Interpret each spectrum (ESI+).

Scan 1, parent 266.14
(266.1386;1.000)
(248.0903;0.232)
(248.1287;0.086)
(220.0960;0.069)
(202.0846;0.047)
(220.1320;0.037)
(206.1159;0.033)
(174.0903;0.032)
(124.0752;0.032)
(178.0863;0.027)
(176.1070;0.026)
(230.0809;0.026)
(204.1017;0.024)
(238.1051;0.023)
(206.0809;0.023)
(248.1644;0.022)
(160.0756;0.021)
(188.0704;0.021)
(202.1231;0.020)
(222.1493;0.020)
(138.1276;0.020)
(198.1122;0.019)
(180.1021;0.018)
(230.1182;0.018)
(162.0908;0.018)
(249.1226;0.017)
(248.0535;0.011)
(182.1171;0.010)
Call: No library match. No confident formula. Low-mass fragments fit 138.1276 C9H16N+. RT 1.5 min.

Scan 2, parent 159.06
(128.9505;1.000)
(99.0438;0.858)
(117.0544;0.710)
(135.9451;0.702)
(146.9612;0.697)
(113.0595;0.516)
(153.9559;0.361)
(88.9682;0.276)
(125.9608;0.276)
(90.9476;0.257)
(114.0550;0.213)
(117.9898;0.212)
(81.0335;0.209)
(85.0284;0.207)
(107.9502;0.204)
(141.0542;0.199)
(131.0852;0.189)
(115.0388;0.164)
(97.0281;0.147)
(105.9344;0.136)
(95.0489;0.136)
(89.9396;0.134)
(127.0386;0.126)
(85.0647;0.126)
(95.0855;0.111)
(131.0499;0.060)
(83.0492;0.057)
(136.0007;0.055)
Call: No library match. No confident formula. Low-mass fragments fit 83.0492 C5H7O+. RT 1.5 min.

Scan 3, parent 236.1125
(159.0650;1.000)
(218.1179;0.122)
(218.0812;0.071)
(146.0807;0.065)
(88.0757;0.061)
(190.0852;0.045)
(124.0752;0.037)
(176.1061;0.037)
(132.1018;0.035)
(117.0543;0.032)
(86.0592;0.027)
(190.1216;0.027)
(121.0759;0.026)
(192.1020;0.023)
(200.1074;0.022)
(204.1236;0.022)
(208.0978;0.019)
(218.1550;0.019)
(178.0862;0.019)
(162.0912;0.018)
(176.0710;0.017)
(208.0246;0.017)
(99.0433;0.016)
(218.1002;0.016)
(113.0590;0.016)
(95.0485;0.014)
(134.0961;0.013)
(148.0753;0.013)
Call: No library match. No confident formula. Low-mass fragments fit 146.0807 C6H12NO3+, 88.0757 C4H10NO+. RT 1.5 min.

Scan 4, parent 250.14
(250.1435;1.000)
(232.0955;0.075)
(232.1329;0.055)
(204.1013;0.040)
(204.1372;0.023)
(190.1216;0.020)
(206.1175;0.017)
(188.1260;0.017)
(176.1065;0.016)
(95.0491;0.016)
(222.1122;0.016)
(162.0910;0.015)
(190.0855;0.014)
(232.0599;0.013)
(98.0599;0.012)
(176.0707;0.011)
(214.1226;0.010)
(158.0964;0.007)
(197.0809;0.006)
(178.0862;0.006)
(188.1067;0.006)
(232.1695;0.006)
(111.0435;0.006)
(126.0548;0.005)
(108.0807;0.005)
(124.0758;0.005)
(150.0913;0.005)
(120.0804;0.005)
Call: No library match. No confident formula. Low-mass fragments fit 124.0758 C7H10NO+, 108.0807 C7H10N+. RT 1.5 min.

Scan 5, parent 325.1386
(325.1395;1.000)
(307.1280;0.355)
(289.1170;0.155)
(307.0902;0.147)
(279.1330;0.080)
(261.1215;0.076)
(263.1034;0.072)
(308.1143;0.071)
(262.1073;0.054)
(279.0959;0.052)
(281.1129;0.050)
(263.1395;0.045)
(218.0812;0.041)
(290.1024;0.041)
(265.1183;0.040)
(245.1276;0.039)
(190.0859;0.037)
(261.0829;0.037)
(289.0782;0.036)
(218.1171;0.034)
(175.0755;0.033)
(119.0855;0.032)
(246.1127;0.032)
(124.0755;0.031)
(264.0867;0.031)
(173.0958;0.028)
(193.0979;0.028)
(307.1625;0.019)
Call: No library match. No confident formula. Low-mass fragments fit 119.0855 C9H11+. RT 1.6 min.

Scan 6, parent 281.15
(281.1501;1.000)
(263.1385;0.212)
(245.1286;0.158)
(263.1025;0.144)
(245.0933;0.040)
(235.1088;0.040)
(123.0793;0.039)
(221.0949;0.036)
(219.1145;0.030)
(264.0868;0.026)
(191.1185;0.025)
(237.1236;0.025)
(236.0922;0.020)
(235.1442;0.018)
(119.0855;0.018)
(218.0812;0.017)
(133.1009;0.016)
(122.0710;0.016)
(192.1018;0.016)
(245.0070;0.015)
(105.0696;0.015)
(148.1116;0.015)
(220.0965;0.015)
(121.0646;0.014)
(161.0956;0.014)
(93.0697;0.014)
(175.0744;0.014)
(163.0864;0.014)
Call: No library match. No confident formula. Low-mass fragments fit 148.1116 C10H14N+, 122.0710 C6H8N3+, 119.0855 C9H11+, 105.0696 C8H9+, 93.0697 C7H9+. RT 1.6 min.

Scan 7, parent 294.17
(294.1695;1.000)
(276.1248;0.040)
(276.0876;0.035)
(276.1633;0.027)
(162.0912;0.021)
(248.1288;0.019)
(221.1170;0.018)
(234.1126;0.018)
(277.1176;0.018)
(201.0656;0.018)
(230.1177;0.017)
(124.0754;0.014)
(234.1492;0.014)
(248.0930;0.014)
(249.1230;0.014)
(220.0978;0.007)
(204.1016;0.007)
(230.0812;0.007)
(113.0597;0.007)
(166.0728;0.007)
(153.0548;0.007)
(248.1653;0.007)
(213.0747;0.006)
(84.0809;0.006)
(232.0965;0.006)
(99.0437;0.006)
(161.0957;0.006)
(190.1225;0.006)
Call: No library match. No confident formula. Low-mass fragments fit 153.0548 C8H9O3+, 113.0597 C6H9O2+, 84.0809 C5H10N+. Often a marker: 84.0809 (lysine or pipecolate immonium); isomers are possible. RT 1.6 min.

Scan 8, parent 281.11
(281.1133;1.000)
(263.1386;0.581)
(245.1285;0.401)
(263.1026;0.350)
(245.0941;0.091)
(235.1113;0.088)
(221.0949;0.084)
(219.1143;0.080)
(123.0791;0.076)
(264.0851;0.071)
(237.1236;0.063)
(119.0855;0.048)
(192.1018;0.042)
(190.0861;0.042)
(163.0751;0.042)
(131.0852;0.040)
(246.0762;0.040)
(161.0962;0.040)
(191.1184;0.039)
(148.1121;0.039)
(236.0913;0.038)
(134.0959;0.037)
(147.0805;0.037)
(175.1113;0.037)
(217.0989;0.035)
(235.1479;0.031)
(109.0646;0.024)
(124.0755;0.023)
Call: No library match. No confident formula. RT 1.6 min.

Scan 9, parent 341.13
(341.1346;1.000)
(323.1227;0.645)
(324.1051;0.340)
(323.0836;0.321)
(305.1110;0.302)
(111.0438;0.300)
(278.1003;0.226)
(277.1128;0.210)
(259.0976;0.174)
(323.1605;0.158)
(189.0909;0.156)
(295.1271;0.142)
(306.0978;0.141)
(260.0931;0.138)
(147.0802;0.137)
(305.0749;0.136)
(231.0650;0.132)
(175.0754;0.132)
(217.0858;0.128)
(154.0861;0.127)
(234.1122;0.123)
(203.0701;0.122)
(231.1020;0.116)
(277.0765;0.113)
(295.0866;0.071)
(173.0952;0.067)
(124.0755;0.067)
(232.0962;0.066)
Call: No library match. No confident formula. RT 1.7 min.

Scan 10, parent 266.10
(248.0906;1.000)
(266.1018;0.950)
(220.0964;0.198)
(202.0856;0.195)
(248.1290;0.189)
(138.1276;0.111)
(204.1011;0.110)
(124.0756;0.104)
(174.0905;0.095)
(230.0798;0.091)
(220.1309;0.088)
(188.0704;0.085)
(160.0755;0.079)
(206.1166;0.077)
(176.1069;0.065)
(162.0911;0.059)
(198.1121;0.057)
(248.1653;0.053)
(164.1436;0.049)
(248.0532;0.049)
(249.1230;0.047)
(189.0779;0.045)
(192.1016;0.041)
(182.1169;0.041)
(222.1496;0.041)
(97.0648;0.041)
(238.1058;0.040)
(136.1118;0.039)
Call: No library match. No confident formula. Low-mass fragments fit 138.1276 C9H16N+. RT 1.7 min.

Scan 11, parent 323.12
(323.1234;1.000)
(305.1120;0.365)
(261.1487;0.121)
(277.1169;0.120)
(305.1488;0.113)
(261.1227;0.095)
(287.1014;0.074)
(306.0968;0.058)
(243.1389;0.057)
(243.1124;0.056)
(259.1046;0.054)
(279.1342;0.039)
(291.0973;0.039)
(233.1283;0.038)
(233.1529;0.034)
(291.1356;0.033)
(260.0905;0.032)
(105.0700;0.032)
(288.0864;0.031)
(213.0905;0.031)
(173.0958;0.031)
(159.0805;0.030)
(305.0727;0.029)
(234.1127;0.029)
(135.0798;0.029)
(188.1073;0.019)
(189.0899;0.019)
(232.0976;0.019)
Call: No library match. No confident formula. Low-mass fragments fit 105.0700 C8H9+. RT 1.7 min.

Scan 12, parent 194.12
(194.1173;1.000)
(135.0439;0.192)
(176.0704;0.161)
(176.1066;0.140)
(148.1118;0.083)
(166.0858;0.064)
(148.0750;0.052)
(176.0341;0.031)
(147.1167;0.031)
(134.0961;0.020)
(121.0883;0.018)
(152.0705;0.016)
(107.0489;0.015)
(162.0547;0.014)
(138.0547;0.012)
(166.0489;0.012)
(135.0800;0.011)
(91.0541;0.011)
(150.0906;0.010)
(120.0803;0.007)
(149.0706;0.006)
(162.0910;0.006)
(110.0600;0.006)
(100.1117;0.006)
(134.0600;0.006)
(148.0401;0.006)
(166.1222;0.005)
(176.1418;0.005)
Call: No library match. No confident formula. RT 1.7 min.

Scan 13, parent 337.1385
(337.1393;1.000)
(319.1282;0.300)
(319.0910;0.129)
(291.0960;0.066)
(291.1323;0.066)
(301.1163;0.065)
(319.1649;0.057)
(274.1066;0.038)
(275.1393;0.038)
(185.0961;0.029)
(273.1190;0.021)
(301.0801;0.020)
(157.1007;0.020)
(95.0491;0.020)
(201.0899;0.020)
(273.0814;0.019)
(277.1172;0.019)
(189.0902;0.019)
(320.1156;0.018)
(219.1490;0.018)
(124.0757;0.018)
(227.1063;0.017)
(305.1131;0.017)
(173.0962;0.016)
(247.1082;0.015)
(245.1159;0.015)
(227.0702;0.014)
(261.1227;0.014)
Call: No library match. No confident formula. Low-mass fragments fit 157.1007 C12H13+, 124.0757 C7H10NO+. RT 1.7 min.

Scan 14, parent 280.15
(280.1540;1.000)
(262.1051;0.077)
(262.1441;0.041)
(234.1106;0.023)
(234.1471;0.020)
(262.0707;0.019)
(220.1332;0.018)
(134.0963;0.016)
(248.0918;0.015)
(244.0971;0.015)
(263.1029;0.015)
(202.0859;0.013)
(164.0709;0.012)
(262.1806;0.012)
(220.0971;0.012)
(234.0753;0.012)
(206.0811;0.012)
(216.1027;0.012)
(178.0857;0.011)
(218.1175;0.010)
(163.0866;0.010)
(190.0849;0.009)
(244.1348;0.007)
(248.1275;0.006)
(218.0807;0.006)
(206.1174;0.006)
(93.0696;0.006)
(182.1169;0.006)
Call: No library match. No confident formula. Low-mass fragments fit 93.0696 C7H9+. RT 1.8 min.

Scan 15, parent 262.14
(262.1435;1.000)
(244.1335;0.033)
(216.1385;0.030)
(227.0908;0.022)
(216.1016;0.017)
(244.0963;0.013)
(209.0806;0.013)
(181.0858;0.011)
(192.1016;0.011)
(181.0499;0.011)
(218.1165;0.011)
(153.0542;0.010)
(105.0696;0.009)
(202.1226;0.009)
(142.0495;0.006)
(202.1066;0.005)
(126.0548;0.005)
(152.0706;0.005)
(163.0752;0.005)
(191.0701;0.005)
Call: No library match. No confident formula. Low-mass fragments fit 152.0706 C8H10NO2+, 142.0495 C6H8NO3+, 105.0696 C8H9+. RT 1.8 min.

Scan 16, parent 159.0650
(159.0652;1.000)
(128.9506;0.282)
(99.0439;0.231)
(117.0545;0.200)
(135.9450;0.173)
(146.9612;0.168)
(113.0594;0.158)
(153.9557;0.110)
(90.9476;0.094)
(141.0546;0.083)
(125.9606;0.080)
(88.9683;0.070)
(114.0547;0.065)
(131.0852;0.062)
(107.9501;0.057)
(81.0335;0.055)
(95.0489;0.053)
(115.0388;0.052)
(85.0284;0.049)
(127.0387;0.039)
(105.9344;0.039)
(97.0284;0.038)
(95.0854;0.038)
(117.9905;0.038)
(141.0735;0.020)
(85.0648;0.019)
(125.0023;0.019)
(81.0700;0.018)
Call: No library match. No confident formula. Low-mass fragments fit 141.0546 C7H9O3+, 117.0545 C5H9O3+, 115.0388 C5H7O3+, 114.0547 C5H8NO2+, 97.0284 C5H5O2+, 85.0284 C4H5O2+, 81.0700 C6H9+. RT 1.8 min.

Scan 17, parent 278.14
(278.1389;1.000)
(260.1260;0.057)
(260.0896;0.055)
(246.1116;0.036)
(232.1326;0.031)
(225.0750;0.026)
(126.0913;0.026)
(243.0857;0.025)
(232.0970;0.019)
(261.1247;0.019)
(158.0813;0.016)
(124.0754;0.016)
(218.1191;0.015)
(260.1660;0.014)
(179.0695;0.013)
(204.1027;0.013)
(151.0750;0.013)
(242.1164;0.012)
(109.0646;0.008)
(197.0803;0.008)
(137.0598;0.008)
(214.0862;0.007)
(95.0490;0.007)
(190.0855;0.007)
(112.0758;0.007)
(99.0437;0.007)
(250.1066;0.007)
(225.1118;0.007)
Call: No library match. No confident formula. Low-mass fragments fit 158.0813 C7H12NO3+, 126.0913 C7H12NO+, 112.0758 C6H10NO+. RT 1.8 min.

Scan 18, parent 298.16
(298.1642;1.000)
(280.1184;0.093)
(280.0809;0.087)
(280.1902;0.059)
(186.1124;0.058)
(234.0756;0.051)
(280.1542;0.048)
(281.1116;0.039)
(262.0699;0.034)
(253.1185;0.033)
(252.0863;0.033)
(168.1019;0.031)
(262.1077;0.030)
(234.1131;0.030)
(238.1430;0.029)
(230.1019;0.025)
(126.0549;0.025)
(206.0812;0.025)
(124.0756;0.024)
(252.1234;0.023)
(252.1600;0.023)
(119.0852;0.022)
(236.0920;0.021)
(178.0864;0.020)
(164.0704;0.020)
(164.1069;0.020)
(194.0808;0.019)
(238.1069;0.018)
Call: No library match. No confident formula. Low-mass fragments fit 119.0852 C9H11+. RT 1.8 min.

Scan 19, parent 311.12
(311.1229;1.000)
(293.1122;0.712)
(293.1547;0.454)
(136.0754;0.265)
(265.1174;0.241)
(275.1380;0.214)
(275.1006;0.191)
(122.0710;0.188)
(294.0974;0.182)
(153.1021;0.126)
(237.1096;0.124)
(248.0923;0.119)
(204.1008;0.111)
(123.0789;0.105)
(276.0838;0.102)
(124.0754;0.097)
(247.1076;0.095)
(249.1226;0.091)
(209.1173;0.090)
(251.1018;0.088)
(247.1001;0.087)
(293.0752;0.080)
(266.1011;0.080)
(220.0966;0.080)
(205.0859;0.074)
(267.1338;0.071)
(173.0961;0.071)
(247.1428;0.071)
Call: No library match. No confident formula. RT 1.8 min.
